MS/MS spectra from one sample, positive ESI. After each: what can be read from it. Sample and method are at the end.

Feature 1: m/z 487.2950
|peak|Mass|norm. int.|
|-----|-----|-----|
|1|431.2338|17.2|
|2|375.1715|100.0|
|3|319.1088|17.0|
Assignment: Losses from the precursor: C4H8 to 431.2338. Tentatively CC(C)(C)c1cc2c(c(C(C)(C)C)c1)OP(=O)(O)Oc1c(cc(C(C)(C)C)cc1C(C)(C)C)C2 (C29H43O4P, [M+H]+). tR 6.0 min.
Candidates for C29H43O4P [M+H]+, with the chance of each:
- CC(C)(C)c1cc2c(c(C(C)(C)C)c1)OP(=O)(O)Oc1c(cc(C(C)(C)C)cc1C(C)(C)C)C2: 54%
- CC(C)(C)c1ccc2c(C(C)(C)C)c1Cc1c(C(C)(C)C)ccc(c1C(C)(C)C)OP(=O)(O)O2: 4%
- COP1(=O)Oc2c(cc(C(C)(C)C)cc2C(C)(C)C)-c2cc(C(C)(C)C)cc(C(C)(C)C)c2O1: 4%
- CC(C)(C)c1cc2c(c(C(C)(C)C)c1)Cc1c(cc(C(C)(C)C)cc1C(C)(C)C)OP(=O)(O)O2: 4%
- other: 34%

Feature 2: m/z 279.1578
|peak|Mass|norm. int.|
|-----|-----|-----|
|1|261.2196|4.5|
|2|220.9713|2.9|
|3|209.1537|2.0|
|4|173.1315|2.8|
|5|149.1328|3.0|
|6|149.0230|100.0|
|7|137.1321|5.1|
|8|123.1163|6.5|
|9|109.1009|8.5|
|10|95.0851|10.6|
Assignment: Fragments: 149.0230 C8H5O3+, 95.0851 C7H11+. Tentatively Dibutyl phthalate, CCCCOC(=O)c1ccccc1C(=O)OCCCC or a related isomer (C16H22O4, [M+H]+). tR 6.1 min.
Candidates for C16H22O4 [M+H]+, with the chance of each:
- Dibutyl phthalate, CCCCOC(=O)c1ccccc1C(=O)OCCCC: 51%
- Diisobutyl phthalate, CC(C)COC(=O)c1ccccc1C(=O)OCC(C)C: 7%
- MEHP, CCCCC(CC)COC(=O)c1ccccc1C(=O)O: 5%
- other: 37%

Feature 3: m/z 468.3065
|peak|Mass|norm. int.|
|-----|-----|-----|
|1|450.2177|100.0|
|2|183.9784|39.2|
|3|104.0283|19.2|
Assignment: The ion is C22H47NO7P+. A better scan would help confirm this. Some main peaks are unassigned, so the spectrum may be mixed. tR 6.1 min.

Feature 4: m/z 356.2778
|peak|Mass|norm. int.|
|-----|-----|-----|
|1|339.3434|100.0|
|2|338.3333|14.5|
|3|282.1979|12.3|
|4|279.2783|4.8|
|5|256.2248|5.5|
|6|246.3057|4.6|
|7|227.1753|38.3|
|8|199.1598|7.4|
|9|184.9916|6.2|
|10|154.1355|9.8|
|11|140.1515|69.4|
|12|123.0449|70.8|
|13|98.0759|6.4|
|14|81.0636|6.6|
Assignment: Tentative composition C20H38NO4+. Some main peaks are unassigned, so the spectrum may be mixed. tR 6.3 min.

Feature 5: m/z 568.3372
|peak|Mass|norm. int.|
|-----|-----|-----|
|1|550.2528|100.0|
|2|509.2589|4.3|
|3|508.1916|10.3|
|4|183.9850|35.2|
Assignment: The ion is C30H51NO7P+. A better scan would help confirm this. Some main peaks are unassigned, so the spectrum may be mixed. tR 6.4 min.

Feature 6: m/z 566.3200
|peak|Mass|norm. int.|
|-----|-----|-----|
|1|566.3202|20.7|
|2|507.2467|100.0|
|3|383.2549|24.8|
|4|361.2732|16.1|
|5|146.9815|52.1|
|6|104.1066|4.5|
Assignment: Losses from the precursor: C3H9N to 507.2467. Peaks explained: 507.2467 C25H41NaO7P+, 146.9815 C2H5NaO4P+. Probably LPC 20:4, C28H50NO7P, as [M+Na]+. tR 6.4 min.

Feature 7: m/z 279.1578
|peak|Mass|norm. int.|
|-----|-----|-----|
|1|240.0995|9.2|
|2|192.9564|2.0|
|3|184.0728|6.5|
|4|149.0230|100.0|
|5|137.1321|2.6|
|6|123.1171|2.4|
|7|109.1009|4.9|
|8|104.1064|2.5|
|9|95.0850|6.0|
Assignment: Assigned ions: 149.0230 C8H5O3+, 95.0850 C7H11+. Tentatively Dibutyl phthalate, CCCCOC(=O)c1ccccc1C(=O)OCCCC or a related isomer (C16H22O4, [M+H]+). Class: Benzene and substituted derivatives. tR 6.6 min.
Candidates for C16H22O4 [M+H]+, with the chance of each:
- Dibutyl phthalate, CCCCOC(=O)c1ccccc1C(=O)OCCCC: 51%
- Diisobutyl phthalate, CC(C)COC(=O)c1ccccc1C(=O)OCC(C)C: 7%
- MEHP, CCCCC(CC)COC(=O)c1ccccc1C(=O)O: 5%
- other: 37%

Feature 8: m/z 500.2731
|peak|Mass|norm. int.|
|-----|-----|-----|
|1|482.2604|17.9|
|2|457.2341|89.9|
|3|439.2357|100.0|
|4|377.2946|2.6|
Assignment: The ion is C23H44NNaO7P+. A better scan would help confirm this. tR 7.0 min.

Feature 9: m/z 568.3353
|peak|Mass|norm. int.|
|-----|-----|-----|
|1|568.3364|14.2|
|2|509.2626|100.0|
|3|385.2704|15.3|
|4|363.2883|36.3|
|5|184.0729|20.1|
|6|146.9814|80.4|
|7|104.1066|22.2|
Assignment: Losses from the precursor: C3H9N to 509.2626. Fragment formulas: 509.2626 C25H43NaO7P+, 363.2883 C23H39O3+, 146.9814 C2H5NaO4P+, 104.1066 C5H14NO+. Ion C28H52NNaO7P+, likely [M+Na]+ of C28H52NO7P; structure open. tR 7.0 min.

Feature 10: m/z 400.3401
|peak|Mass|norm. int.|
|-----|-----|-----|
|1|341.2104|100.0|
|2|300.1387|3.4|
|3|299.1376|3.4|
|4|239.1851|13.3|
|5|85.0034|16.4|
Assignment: Tentative composition C23H46NO4+. Some main peaks are unassigned, so the spectrum may be mixed. tR 7.2 min.

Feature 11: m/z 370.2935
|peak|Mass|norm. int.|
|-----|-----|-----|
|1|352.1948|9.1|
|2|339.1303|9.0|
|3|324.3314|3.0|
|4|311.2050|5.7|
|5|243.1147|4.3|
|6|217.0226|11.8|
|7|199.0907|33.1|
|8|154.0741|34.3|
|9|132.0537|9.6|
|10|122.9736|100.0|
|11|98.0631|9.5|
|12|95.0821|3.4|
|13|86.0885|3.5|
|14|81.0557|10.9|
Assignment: Tentative composition C21H40NO4+. A better scan would help confirm this. Some main peaks are unassigned, so the spectrum may be mixed. tR 7.2 min.

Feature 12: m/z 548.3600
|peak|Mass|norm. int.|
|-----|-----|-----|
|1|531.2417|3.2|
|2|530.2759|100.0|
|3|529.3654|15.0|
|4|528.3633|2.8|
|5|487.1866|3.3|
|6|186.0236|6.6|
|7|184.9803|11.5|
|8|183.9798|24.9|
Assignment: Tentative composition C28H53NO7P+. What was isolated is the M+2 isotope of that ion. tR 7.3 min.

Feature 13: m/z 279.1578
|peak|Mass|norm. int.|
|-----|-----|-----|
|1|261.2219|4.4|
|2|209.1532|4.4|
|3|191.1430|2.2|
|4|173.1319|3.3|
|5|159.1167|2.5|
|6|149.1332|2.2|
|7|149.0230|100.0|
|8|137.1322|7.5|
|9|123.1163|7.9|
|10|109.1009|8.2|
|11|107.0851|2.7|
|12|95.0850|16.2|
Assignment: Peaks explained: 209.1532 C13H21O2+, 149.0230 C8H5O3+, 137.1322 C10H17+, 123.1163 C9H15+, 109.1009 C8H13+, 95.0850 C7H11+. Ion C16H23O4+, likely [M+H]+ of C16H22O4; structure open. Class: Benzene and substituted derivatives. tR 7.4 min.
Candidates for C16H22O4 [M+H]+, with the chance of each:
- Dibutyl phthalate, CCCCOC(=O)c1ccccc1C(=O)OCCCC: 30%
- Diisobutyl phthalate, CC(C)COC(=O)c1ccccc1C(=O)OCC(C)C: 7%
- MEHP, CCCCC(CC)COC(=O)c1ccccc1C(=O)O: 5%
- other: 58%

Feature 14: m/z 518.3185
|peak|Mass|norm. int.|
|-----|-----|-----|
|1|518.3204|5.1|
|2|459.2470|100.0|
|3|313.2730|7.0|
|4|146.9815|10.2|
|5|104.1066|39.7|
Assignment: Losses from the precursor: C3H9N to 459.2470. Fragment formulas: 459.2470 C21H41NaO7P+, 313.2730 C19H37O3+, 146.9815 C2H5NaO4P+, 104.1066 C5H14NO+. Probably LPC 16:0, C24H50NO7P, as [M+Na]+. tR 7.4 min.

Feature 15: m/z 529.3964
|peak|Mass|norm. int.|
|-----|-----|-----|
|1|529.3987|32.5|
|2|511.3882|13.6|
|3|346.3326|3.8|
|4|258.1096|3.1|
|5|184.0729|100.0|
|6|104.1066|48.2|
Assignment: Losses from the precursor: H2O to 511.3882. Fragments with one fitting formula: 104.1066 C5H14NO+. Tentative formulas, best first: C25H58N2O7P+ (score 0.33, explains 100%). tR 7.6 min.

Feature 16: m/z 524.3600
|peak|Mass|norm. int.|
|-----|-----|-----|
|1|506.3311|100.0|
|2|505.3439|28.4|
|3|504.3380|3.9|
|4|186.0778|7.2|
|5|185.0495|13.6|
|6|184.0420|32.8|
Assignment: The ion is C26H53NO7P+. What was isolated is the M+2 isotope of that ion. tR 7.7 min.

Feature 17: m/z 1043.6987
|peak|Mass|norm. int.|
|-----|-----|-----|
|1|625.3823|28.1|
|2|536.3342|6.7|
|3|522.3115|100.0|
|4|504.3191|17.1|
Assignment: The ion is C52H105N2O14P2+. A better scan would help confirm this. Some main peaks are unassigned, so the spectrum may be mixed. tR 7.7 min.

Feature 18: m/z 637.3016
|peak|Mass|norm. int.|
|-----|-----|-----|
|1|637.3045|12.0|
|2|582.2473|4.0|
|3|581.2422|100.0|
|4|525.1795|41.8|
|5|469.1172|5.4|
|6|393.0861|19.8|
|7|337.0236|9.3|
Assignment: Losses from the precursor: C4H8 to 581.2422. Tentative formulas, best first: C27H50NaO15+ (score 0.62, explains 100%). If right, neutral C27H50O15, [M+Na]+. If C27H50NaO15+: assigned ions: 581.2422 C23H42NaO15+, 525.1795 C19H34NaO15+. tR 7.7 min.

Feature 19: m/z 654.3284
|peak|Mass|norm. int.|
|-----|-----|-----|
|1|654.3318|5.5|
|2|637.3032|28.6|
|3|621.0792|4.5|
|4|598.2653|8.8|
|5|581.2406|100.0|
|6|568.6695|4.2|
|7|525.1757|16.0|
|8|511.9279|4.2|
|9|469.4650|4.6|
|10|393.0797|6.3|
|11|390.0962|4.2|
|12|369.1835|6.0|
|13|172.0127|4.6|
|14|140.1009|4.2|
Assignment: Losses from the precursor: NH3 to 637.3032. Assigned ions: 637.3032 C33H51O8P2+, 598.2653 C29H46NO8P2+, 581.2406 C29H43O8P2+. Tentative composition C33H54NO8P2+. tR 7.8 min.
Candidates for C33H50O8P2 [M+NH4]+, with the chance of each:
- CC(C)(C)c1ccc(OP2(=O)OCC3(CO2)COP(=O)(Oc2ccc(C(C)(C)C)cc2C(C)(C)C)OC3)c(C(C)(C)C)c1: 33%
- other: 67%

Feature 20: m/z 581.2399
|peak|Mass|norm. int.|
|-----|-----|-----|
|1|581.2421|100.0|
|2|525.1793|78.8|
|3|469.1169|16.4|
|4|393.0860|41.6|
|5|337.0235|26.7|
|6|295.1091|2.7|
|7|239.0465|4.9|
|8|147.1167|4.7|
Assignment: Losses from the precursor: C4H8 to 525.1793. Fragments with one fitting formula: 147.1167 C11H15+. tR 7.8 min.

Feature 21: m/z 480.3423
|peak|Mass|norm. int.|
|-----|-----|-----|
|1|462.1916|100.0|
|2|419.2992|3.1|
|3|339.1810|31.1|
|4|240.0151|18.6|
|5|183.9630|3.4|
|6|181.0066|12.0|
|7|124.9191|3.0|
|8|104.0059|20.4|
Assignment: The ion is C24H51NO6P+. A better scan would help confirm this. Some main peaks are unassigned, so the spectrum may be mixed. tR 8.1 min.

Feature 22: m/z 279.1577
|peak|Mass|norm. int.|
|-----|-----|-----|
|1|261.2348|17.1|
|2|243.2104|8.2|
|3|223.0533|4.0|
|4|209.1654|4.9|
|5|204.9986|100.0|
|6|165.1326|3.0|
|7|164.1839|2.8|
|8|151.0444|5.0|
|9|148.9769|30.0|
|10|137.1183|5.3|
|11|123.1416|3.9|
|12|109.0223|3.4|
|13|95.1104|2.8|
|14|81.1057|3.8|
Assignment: The ion is C16H23O4+. A better scan would help confirm this. Some main peaks are unassigned, so the spectrum may be mixed. tR 8.2 min.

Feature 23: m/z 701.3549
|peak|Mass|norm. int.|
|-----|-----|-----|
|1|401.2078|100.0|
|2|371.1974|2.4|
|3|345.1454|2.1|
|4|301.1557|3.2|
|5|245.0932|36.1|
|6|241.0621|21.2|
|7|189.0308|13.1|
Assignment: Peaks explained: 401.2078 C20H34O6P+, 245.0932 C11H18O4P+, 241.0621 C11H14O4P+, 189.0308 C7H10O4P+. Tentative composition C35H59O10P2+. tR 8.4 min.

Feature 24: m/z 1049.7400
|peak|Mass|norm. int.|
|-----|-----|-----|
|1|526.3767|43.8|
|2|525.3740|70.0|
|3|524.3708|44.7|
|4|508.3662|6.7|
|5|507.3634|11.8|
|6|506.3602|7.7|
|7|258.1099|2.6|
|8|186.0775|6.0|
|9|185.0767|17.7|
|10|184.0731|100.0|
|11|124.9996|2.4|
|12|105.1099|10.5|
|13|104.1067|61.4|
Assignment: Tentative composition C52H109N2O14P2+. What was isolated is the M+2 isotope of that ion. tR 9.0 min.

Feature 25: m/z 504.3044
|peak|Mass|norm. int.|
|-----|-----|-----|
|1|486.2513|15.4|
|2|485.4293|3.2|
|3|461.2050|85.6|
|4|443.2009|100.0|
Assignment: Tentative composition C23H48NNaO7P+. A better scan would help confirm this. Some main peaks are unassigned, so the spectrum may be mixed. tR 9.3 min.

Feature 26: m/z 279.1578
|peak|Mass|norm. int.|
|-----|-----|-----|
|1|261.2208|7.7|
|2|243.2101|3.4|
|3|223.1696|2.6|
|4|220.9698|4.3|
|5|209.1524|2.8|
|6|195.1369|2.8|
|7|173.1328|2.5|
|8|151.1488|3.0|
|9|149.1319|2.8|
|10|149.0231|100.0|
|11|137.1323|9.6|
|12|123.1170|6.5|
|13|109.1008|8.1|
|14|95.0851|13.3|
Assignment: Assigned ions: 149.0231 C8H5O3+, 137.1323 C10H17+, 95.0851 C7H11+. Ion C16H23O4+, likely [M+H]+ of C16H22O4; structure open. tR 9.3 min.
Candidates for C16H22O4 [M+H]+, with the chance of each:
- Dibutyl phthalate, CCCCOC(=O)c1ccccc1C(=O)OCCCC: 30%
- Diisobutyl phthalate, CC(C)COC(=O)c1ccccc1C(=O)OCC(C)C: 10%
- MEHP, CCCCC(CC)COC(=O)c1ccccc1C(=O)O: 4%
- other: 56%

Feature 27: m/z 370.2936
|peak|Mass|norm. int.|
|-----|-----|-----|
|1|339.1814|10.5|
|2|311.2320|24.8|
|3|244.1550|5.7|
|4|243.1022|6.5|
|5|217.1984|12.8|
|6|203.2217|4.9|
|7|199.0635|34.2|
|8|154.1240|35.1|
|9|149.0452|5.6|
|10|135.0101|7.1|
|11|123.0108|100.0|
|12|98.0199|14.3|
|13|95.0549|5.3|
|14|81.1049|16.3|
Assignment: Tentative composition C21H40NO4+. tR 9.4 min.

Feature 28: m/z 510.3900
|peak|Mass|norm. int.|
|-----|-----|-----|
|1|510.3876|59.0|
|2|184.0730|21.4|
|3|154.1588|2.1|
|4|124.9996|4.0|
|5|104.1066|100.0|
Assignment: Fragment formulas: 184.0730 C5H15NO4P+, 104.1066 C5H14NO+. Probably LPC O-18:0, C26H56NO6P, as [M+H]+. tR 9.9 min.

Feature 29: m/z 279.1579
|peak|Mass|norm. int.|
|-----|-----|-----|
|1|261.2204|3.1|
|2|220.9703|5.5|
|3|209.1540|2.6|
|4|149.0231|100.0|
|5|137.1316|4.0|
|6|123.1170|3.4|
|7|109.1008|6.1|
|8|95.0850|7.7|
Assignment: Assigned ions: 149.0231 C8H5O3+, 137.1316 C10H17+, 109.1008 C8H13+, 95.0850 C7H11+. Tentatively Dibutyl phthalate, CCCCOC(=O)c1ccccc1C(=O)OCCCC or a related isomer (C16H22O4, [M+H]+). tR 10.0 min.
Candidates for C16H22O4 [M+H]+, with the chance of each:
- Dibutyl phthalate, CCCCOC(=O)c1ccccc1C(=O)OCCCC: 51%
- Diisobutyl phthalate, CC(C)COC(=O)c1ccccc1C(=O)OCC(C)C: 7%
- MEHP, CCCCC(CC)COC(=O)c1ccccc1C(=O)O: 5%
- other: 37%

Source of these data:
Organism: Homo sapiens
Mass spectrometer: LTQ Velos ETD
Run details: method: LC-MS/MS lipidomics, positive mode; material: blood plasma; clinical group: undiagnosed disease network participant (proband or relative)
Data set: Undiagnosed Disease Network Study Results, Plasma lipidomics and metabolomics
